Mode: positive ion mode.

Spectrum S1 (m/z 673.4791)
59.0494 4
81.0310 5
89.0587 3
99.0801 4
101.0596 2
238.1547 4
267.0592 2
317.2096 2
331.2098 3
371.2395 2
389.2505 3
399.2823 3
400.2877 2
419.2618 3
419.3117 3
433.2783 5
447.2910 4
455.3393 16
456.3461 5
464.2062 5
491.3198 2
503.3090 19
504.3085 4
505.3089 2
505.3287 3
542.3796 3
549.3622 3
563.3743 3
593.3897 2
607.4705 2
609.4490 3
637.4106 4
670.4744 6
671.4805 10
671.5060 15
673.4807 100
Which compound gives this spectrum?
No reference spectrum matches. Formula: undetermined. Low-mass fragments fit 59.0494 C3H7O+. Elutes at 35.8 min.

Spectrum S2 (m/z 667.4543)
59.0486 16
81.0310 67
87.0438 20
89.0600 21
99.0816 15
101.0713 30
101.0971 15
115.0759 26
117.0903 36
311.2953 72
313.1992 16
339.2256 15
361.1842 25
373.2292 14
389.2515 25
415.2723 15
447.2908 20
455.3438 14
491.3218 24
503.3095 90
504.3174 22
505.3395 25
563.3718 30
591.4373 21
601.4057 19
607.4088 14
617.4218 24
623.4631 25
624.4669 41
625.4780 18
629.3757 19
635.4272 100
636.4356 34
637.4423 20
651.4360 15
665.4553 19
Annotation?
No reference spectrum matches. Formula: undetermined. Low-mass fragments fit 115.0759 C6H11O2+, 101.0713 C4H9N2O+, 89.0600 C4H9O2+, 87.0438 C4H7O2+. Elutes at 35.4 min.

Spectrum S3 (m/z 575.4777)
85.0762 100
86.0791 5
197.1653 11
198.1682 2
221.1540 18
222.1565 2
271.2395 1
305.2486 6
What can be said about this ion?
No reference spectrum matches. Ranked ion formulas (unconfirmed): C35H63N2O4+, score 0.86. The first would be C35H62N2O4 as [M+H]+. Assuming C35H63N2O4+: main product ions: 305.2486 C20H33O2+, 221.1540 C14H21O2+, 197.1653 C11H21N2O+, 85.0762 C4H9N2+. Elutes at 36.0 min.

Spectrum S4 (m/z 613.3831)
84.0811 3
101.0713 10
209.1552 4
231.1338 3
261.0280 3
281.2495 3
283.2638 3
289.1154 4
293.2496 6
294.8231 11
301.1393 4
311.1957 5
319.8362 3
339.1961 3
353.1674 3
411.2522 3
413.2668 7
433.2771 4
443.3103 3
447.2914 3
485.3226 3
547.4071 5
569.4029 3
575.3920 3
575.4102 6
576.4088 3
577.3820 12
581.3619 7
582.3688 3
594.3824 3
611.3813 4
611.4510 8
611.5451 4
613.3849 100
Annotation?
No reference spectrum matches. Formula: undetermined. Low-mass fragments fit 101.0713 C4H9N2O+, 84.0811 C5H10N+. Elutes at 35.5 min.

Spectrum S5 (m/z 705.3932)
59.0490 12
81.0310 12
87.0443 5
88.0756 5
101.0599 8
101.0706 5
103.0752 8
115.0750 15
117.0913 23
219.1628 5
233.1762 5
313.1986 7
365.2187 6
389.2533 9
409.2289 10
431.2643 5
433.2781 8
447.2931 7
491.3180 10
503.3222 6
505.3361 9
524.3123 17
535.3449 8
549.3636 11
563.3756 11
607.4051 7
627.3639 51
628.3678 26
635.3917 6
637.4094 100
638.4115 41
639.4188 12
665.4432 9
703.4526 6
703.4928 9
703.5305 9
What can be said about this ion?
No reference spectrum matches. Formula: undetermined. Low-mass fragments fit 117.0913 C6H13O2+, 101.0706 C4H9N2O+, 101.0599 C5H9O2+, 88.0756 C4H10NO+, 87.0443 C4H7O2+, 59.0490 C3H7O+. Elutes at 35.6 min.

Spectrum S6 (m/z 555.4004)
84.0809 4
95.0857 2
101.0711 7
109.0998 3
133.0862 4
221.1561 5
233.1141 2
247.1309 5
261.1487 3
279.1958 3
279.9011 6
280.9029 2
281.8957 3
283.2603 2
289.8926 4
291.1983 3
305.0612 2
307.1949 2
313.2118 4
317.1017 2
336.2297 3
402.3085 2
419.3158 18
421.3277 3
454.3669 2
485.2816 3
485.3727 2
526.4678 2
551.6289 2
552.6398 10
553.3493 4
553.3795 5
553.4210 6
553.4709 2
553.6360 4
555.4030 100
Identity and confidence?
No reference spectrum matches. Formula: undetermined. Low-mass fragments fit 133.0862 C6H13O3+, 101.0711 C4H9N2O+, 95.0857 C7H11+, 84.0809 C5H10N+. Elutes at 35.8 min.

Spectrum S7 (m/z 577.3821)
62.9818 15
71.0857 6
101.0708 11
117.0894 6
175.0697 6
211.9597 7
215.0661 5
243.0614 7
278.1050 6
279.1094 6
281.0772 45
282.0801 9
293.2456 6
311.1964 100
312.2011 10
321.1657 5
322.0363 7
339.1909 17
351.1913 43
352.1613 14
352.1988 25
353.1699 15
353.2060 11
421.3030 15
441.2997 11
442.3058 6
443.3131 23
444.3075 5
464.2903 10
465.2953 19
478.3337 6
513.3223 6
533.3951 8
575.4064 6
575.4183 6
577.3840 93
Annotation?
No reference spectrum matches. Formula: undetermined. Low-mass fragments fit 101.0708 C4H9N2O+, 71.0857 C5H11+. Elutes at 35.6 min.

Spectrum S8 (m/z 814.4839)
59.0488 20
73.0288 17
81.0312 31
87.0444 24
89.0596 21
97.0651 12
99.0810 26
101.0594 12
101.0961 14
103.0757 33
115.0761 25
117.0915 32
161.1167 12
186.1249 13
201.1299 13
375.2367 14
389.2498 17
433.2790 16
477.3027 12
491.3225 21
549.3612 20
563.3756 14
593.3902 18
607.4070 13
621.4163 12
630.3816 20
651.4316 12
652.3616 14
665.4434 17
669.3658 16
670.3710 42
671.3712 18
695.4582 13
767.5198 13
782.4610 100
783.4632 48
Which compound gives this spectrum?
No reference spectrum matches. Formula: undetermined. Mass differences fit CH4O to 782.4610. Low-mass fragments fit 117.0915 C6H13O2+, 115.0761 C6H11O2+, 103.0757 C5H11O2+, 101.0961 C6H13O+, 99.0810 C6H11O+, 97.0651 C6H9O+, 89.0596 C4H9O2+, 87.0444 C4H7O2+, 73.0288 C3H5O2+, 59.0488 C3H7O+. Elutes at 35.4 min.

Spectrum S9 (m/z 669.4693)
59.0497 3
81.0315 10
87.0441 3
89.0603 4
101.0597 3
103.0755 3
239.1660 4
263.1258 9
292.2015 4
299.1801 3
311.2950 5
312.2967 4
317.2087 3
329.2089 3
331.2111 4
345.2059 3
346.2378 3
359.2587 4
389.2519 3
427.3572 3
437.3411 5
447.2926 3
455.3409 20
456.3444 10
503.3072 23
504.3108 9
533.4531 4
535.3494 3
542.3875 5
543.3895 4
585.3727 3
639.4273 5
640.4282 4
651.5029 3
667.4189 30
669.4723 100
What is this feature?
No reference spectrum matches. Formula: undetermined. Low-mass fragments fit 103.0755 C5H11O2+, 101.0597 C5H9O2+, 89.0603 C4H9O2+, 87.0441 C4H7O2+, 59.0497 C3H7O+. Elutes at 35.8 min.

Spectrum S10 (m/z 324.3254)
71.0859 1 C5H11+
86.0975 3 C5H12N+
90.9776 1
127.0849 1
186.2219 1 C12H28N+
213.0113 1
322.3111 1
324.3265 100 C21H42NO+ (precursor)
Best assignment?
Ion formula probably C21H42NO+. Confidence 0.58. Elutes at 35.9 min.

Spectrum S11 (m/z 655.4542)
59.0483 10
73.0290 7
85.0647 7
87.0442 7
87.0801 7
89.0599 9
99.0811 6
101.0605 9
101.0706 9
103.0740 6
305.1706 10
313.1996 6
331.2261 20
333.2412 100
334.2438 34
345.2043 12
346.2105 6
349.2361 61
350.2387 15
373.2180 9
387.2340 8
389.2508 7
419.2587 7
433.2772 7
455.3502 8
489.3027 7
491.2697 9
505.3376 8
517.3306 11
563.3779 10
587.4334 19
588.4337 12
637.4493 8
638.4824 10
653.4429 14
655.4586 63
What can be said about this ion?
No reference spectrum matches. Formula: undetermined. Low-mass fragments fit 101.0706 C4H9N2O+, 101.0605 C5H9O2+, 99.0811 C6H11O+, 89.0599 C4H9O2+, 87.0442 C4H7O2+, 85.0647 C5H9O+, 73.0290 C3H5O2+. Elutes at 35.3 min.

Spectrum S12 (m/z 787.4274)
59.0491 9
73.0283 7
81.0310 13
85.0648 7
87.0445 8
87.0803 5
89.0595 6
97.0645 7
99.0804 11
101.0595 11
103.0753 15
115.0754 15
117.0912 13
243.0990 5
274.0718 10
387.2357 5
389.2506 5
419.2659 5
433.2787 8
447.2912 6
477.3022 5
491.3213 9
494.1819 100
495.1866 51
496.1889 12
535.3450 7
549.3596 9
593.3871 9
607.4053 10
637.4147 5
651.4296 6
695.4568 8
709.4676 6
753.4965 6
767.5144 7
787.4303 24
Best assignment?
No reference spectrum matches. Formula: undetermined. Low-mass fragments fit 117.0912 C6H13O2+, 115.0754 C6H11O2+, 103.0753 C5H11O2+, 99.0804 C6H11O+, 89.0595 C4H9O2+, 87.0803 C5H11O+, 87.0445 C4H7O2+, 85.0648 C5H9O+, 73.0283 C3H5O2+, 59.0491 C3H7O+. Elutes at 35.3 min.

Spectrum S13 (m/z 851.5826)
59.0488 12 C3H7O+
73.0284 10 C3H5O2+
81.0315 19 C3H6NaO+
87.0444 16 C4H7O2+
87.0806 14 C5H11O+
89.0601 11
97.0645 15 C6H9O+
99.0803 23 C6H11O+
101.0602 12 C5H9O2+
103.0755 20 C5H11O2+
115.0755 37 C6H11O2+
117.0916 34 C6H13O2+
175.1338 12 C9H19O3+
389.2510 15 C18H38NaO7+
390.2557 9 C27H34O2+•
432.2931 10
433.2780 14 C20H42NaO8+
447.2932 17 C21H44NaO8+
491.3206 9
505.3356 17 C24H50NaO9+
549.3624 17
563.3785 19
593.3900 10
607.4030 19 C29H60NaO11+
621.4180 14 C30H62NaO11+
665.4466 24
679.4586 12
709.4704 11
723.4864 16
724.4904 9
737.5034 12
767.5140 11
781.5331 13
795.5471 11
849.6311 9
851.5877 100 C46H84NaO12+ (precursor)
Which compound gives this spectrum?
Tentatively CCCCCCCCCCCC(=O)OCCOCCOCCOCCOCCOCCOCCOCCOCCOCCOc1ccc(CCCCCCCC)cc1 or a related isomer (C46H84O12, [M+Na]+). This ion alone may not settle the call. Confidence 0.57. Elutes at 35.4 min.

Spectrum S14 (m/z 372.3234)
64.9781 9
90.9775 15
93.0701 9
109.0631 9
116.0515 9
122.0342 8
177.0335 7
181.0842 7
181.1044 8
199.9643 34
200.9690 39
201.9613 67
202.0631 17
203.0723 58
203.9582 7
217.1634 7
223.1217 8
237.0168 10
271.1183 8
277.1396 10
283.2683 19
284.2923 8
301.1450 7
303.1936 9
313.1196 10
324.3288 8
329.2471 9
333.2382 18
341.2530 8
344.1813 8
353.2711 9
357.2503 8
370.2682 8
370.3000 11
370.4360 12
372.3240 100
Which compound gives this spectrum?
The ion is C23H43NNaO+. This ion alone may not settle the call. Elutes at 36.0 min.

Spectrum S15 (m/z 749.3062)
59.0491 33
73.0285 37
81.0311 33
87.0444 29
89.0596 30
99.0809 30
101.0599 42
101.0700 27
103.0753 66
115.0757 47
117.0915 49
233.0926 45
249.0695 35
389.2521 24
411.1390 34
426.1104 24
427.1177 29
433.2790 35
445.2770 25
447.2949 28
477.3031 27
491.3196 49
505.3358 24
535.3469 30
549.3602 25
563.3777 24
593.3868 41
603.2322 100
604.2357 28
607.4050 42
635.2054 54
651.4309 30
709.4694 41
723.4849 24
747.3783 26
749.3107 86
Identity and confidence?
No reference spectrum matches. Formula: undetermined. Low-mass fragments fit 117.0915 C6H13O2+, 115.0757 C6H11O2+, 103.0753 C5H11O2+, 101.0599 C5H9O2+, 99.0809 C6H11O+, 89.0596 C4H9O2+, 87.0444 C4H7O2+, 73.0285 C3H5O2+, 59.0491 C3H7O+. Elutes at 35.4 min.

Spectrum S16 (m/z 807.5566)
59.0493 17 C3H7O+
73.0285 6 C3H5O2+
81.0313 14 C3H6NaO+
85.0646 6 C5H9O+
87.0436 12 C4H7O2+
87.0805 7 C5H11O+
89.0599 15
97.0655 7 C6H9O+
99.0803 12 C6H11O+
101.0602 9 C5H9O2+
101.0704 7
101.0958 7 C6H13O+
103.0756 10 C5H11O2+
115.0754 10 C6H11O2+
117.0910 18 C6H13O2+
157.1228 5 C9H17O2+
161.1193 7
175.1331 8 C9H19O3+
186.1244 6
375.2376 6
387.2379 5 C20H35O7+
389.2500 6 C27H33O2+
431.2599 7 C29H35O3+
432.2940 17
433.2746 6 C29H37O3+
445.2797 8
447.2946 7
491.3225 6 C25H47O9+
505.3334 8
549.3621 8 C26H54NaO10+
593.3856 6
607.4039 10 C29H60NaO11+
621.4244 6 C32H61O11+
637.4186 6
665.4388 6
807.5620 100 C44H80NaO11+ (precursor)
What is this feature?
Ion formula probably C44H80NaO11+. This ion alone may not settle the call. Confidence 0.56. Elutes at 35.6 min.

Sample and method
Organism: Pseudomonas aurantiaca
MS platform: maXis
Preparation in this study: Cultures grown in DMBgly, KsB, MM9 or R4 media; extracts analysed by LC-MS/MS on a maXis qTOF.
Strain: PB-St2
Medium: KsB
Study: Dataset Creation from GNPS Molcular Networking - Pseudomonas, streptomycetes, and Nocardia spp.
